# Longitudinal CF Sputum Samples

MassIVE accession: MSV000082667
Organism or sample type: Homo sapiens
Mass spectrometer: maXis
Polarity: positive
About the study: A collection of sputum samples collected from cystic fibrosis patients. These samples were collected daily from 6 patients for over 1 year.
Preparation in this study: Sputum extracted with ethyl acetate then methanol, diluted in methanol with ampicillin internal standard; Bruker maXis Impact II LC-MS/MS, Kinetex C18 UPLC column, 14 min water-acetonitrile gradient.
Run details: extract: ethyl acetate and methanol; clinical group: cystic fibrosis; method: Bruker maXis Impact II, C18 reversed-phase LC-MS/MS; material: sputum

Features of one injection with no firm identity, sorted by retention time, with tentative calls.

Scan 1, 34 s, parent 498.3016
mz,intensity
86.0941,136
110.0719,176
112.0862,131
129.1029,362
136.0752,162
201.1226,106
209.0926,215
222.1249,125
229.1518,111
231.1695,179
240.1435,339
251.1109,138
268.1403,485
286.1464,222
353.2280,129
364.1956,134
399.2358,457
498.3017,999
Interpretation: Likely formula C22H39N7O6 ([M+H]+, ion C22H40N7O6+). This scan alone may not settle the call. Confidence 0.87.
Ranked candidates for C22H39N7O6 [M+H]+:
- CC(C)CC(NC(=O)C(CCCNC(=N)N)NC(=O)C1CCC(=O)N1)C(=O)NC(C(=O)O)C(C)C (in silico) (10%)
- CCC(C)C(NC(=O)C(CCCNC(=N)N)NC(=O)C1CCC(=O)N1)C(=O)NC(C(=O)O)C(C)C (in silico) (4%)
- not listed (86%)
Peak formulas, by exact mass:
- 112.0862 = C5H10N3+
- 136.0752 = C8H10NO+
- 201.1226 = C9H17N2O3+
- 222.1249 = C13H18O3+•
- 231.1695 = C11H23N2O3+
- 240.1435 = C9H22NO6+
- 268.1403 = C11H18N5O3+
- 353.2280 = C16H29N6O3+
- 364.1956 = C17H26N5O4+
- 498.3017 = C22H40N7O6+ precursor

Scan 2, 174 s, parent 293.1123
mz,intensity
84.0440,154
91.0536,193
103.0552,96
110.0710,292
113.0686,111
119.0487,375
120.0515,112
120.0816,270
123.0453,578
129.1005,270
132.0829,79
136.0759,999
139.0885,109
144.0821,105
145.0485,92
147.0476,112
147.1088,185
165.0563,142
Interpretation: Likely formula C14H16N2O5 ([M+H]+, ion C14H17N2O5+).

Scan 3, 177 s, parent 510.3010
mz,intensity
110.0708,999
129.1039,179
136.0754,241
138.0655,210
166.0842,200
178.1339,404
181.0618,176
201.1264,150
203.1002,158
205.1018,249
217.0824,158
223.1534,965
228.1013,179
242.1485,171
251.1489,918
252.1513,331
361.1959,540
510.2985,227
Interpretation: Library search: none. Formula: undetermined. Low-mass fragments fit 138.0655 C6H8N3O+, 136.0754 C8H10NO+, 110.0708 C5H8N3+.

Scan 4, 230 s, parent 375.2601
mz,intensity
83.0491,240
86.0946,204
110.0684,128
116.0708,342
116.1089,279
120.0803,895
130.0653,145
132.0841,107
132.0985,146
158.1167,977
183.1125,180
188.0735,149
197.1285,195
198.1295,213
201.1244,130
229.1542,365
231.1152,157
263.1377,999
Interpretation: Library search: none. Formula: undetermined. Low-mass fragments fit 130.0653 C9H8N+, 120.0803 C8H10N+, 116.0708 C5H10NO2+, 83.0491 C5H7O+.

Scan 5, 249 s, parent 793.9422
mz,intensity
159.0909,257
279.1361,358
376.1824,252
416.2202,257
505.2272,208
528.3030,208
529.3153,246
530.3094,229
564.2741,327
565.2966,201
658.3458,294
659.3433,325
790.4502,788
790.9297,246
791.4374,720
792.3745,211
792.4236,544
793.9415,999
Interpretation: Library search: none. Formula: undetermined. Low-mass fragments fit 159.0909 C10H11N2+.

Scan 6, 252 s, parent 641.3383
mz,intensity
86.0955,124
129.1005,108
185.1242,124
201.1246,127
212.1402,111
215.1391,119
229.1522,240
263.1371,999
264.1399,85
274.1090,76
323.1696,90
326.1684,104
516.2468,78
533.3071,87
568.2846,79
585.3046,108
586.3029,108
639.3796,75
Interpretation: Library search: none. Formula: undetermined.

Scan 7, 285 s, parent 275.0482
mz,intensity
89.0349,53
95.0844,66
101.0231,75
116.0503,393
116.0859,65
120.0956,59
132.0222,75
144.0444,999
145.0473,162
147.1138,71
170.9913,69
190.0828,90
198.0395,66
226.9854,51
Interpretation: Likely formula C13H10N2O3S ([M+H]+, ion C13H11N2O3S+). Confidence 0.78.
Ranked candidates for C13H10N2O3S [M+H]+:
- Indolokine A4, O=C(C1=NC(C(=O)O)CS1)c1c[nH]c2ccccc12 (20%)
- not listed (80%)
Peak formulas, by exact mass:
- 89.0349 = C2H5N2O2+
- 101.0231 = C4H5O3+
- 144.0444 = C9H6NO+

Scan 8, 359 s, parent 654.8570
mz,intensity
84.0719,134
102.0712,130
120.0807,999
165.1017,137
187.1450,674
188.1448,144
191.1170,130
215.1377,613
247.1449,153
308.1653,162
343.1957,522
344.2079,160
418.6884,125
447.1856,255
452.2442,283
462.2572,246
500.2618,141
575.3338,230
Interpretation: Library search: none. Formula: undetermined. Low-mass fragments fit 165.1017 C9H13N2O+, 120.0807 C8H10N+.

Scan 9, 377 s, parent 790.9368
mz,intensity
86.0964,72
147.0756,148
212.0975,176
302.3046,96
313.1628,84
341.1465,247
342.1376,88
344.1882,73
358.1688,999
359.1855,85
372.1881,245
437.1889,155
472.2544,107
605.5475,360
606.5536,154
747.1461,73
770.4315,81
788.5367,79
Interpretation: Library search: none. Formula: undetermined. Low-mass fragments fit 147.0756 C5H11N2O3+, 86.0964 C5H12N+.

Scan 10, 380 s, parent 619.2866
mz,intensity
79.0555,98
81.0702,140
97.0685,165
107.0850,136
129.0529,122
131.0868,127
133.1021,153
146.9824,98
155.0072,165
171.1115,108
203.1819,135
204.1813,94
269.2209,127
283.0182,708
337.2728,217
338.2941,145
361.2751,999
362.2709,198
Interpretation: Tentative composition C27H49NaO12P+. This scan alone may not settle the call.

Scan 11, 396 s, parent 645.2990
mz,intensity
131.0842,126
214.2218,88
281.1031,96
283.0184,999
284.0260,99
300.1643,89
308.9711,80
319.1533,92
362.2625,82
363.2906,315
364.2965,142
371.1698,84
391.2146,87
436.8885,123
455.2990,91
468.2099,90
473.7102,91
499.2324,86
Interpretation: Tentatively the lipid LPI 20:3 (C29H51O12P, [M+Na]+). Confidence 0.65.
Peak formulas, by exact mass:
- 131.0842 = C10H11+
- 283.0184 = C6H13NaO9P+
- 319.1533 = C18H23O5+
- 371.1698 = C18H27O8+
- 455.2990 = C25H43O7+

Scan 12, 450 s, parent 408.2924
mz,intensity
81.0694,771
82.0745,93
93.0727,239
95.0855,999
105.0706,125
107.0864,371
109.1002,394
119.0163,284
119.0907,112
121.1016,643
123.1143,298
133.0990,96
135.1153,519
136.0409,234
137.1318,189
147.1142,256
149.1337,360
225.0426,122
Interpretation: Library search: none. Formula: undetermined. Low-mass fragments fit 137.1318 C10H17+, 95.0855 C7H11+, 81.0694 C6H9+.

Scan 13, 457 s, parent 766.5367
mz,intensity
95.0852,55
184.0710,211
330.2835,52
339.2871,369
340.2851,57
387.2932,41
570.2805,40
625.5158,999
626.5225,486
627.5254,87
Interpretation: Ion formula C43H77NO8P+; adduct and structure open.

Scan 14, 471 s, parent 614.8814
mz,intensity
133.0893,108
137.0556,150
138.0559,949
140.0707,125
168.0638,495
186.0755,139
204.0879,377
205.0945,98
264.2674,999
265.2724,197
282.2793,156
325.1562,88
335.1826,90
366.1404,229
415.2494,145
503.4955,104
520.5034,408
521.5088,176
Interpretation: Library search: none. Formula: undetermined. Low-mass fragments fit 140.0707 C7H10NO2+.

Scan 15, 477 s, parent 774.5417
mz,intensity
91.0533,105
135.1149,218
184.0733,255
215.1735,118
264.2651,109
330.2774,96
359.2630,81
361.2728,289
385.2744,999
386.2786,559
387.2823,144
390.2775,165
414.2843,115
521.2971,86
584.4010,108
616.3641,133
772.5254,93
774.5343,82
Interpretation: Tentative composition C45H77NO7P+. Class: Glycerophospholipids. Confidence 0.83.
Peak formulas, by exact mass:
- 91.0533 = C7H7+
- 184.0733 = C5H15NO4P+
- 330.2774 = C22H36NO+
- 361.2728 = C23H37O3+
- 385.2744 = C28H35N+•
- 390.2775 = C27H36NO+
- 774.5343 = C45H77NO7P+ precursor

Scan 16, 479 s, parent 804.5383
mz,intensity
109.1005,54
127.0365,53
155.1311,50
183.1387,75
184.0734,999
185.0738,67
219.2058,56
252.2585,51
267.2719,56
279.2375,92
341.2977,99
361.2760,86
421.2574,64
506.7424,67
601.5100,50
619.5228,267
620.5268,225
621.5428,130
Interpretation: Tentative composition C42H79NO11P+. Class: Glycerophospholipids. Confidence 0.59.
Peak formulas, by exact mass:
- 109.1005 = C8H13+
- 184.0734 = C5H15NO4P+
- 421.2574 = C24H37O6+
- 620.5268 = C39H73O3P+•
- 621.5428 = C39H73O5+

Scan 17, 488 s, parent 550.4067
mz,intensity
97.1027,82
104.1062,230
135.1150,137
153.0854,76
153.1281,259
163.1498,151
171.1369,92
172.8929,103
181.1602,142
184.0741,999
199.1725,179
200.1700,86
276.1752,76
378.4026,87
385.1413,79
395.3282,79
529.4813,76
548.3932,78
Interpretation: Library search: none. Formula: undetermined. Low-mass fragments fit 104.1062 C5H14NO+.

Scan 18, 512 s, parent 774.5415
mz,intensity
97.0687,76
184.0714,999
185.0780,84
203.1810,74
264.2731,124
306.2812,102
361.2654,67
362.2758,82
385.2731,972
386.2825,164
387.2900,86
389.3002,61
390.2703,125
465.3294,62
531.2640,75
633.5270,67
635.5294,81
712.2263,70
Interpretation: Ion formula C45H77NO7P+; adduct and structure open.

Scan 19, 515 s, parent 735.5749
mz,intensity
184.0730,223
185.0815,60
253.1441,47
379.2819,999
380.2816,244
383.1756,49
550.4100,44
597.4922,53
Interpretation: Tentative composition C42H80NaO8+. This scan alone may not settle the call. Confidence 0.78.
Peak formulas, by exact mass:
- 184.0730 = C9H12O4+•

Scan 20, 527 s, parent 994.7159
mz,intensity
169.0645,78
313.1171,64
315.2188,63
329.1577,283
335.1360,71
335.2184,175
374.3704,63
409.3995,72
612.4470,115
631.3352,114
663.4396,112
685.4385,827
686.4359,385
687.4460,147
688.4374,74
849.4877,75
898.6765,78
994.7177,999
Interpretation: Tentatively the lipid Hex2Cer 42:2;O2 (C54H101NO13, [M+Na]+). Another ion of the same compound would help confirm this. Confidence 0.68.
Peak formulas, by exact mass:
- 169.0645 = C12H9O+
- 329.1577 = C16H25O7+
- 335.2184 = C18H32NaO4+
- 612.4470 = C34H62NO8+
- 685.4385 = C36H63NO11+•
- 898.6765 = C54H92NO9+ (loss of H9NaO4)
- 994.7177 = C54H101NNaO13+ precursor

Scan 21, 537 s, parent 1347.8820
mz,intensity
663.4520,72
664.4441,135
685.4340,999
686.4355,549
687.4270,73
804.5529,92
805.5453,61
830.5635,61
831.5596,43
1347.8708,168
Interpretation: Tentative composition C84H126NaO8P2+. Another ion of the same compound would help confirm this. Some main peaks are unassigned, so the spectrum may be mixed.

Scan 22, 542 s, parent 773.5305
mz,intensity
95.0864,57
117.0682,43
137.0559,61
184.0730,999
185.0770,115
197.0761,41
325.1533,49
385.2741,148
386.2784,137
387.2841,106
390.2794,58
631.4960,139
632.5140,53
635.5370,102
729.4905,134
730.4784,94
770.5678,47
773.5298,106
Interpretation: Tentative composition C45H75NO7P+. What was isolated is the M+1 isotope of that ion. Confidence 0.69.

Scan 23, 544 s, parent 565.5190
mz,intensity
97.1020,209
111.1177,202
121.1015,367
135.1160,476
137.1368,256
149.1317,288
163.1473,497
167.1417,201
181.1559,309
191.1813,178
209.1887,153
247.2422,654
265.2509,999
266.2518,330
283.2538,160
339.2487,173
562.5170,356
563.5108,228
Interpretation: Ion formula C36H69O4+; adduct and structure open. This scan alone may not settle the call. Confidence 0.90.
Peak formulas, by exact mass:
- 121.1015 = C9H13+
- 135.1160 = C10H15+
- 149.1317 = C11H17+
- 163.1473 = C12H19+
- 167.1417 = C11H19O+
- 209.1887 = C14H25O+
- 247.2422 = C18H31+
- 265.2509 = C18H33O+

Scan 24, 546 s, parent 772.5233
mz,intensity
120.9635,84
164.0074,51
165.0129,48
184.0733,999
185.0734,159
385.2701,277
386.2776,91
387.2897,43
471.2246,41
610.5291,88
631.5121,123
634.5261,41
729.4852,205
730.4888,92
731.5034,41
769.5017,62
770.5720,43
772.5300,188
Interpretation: Tentative composition C45H75NO7P+. This scan alone may not settle the call. Confidence 0.68.
Peak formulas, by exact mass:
- 184.0733 = C5H15NO4P+
- 385.2701 = C18H42O6P+
- 387.2897 = C25H39O3+
- 729.4852 = C43H70O7P+ (loss of C2H5N)
- 772.5300 = C45H75NO7P+ precursor

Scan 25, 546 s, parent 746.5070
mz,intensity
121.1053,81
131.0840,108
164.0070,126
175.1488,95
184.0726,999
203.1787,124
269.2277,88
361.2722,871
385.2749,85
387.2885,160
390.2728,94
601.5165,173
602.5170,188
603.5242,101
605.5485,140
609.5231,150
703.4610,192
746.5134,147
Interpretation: Tentative composition C41H74NNaO7P+. Confidence 0.59.
Peak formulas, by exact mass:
- 164.0070 = C2H8NNaO4P+
- 203.1787 = C15H23+
- 361.2722 = C23H37O3+
- 387.2885 = C25H39O3+
- 390.2728 = C18H42NNaO4P+
- 605.5485 = C39H73O4+
- 746.5134 = C41H74NNaO7P+ precursor
